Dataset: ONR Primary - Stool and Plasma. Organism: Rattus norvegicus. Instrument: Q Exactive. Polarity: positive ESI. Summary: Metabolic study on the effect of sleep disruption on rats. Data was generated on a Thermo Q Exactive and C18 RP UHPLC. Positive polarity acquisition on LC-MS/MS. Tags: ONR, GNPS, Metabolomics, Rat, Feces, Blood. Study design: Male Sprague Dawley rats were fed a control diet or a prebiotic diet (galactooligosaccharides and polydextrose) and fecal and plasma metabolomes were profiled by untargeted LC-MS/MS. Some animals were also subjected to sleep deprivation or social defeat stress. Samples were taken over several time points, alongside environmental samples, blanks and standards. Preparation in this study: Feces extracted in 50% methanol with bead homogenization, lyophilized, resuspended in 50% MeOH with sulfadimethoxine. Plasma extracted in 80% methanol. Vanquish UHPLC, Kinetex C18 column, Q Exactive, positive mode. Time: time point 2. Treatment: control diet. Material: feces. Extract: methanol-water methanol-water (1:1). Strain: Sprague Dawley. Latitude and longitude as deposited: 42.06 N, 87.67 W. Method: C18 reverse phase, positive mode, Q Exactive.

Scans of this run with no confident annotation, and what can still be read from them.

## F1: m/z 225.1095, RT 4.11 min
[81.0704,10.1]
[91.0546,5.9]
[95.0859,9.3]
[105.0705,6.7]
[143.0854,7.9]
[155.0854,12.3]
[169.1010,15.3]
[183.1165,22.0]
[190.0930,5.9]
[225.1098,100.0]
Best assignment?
The ion is C10H18NaO4+. This ion alone may not settle the call.

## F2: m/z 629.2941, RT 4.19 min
[132.0423,16.0] = C6H7NNaO+
[180.1026,14.5] = C10H14NO2+
[202.0846,36.5] = C10H13NNaO2+
[204.0635,21.0] = C9H11NNaO3+
[205.0707,11.6]
[206.0791,9.7] = C9H13NNaO3+
[283.9448,8.7]
[325.1519,17.1] = C14H21N4O5+
[327.1313,100.0]
[397.0572,7.4]
Best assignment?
Ion C33H42N4NaO7+, likely [M+Na]+ of C33H42N4O7; structure open. Likely class: Tetrapyrroles and derivatives. (p = 0.71)

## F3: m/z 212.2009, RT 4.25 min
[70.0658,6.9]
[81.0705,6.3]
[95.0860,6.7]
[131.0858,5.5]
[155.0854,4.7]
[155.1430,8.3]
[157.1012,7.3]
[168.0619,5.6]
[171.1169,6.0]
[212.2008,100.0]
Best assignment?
Tentative composition C13H26NO+.
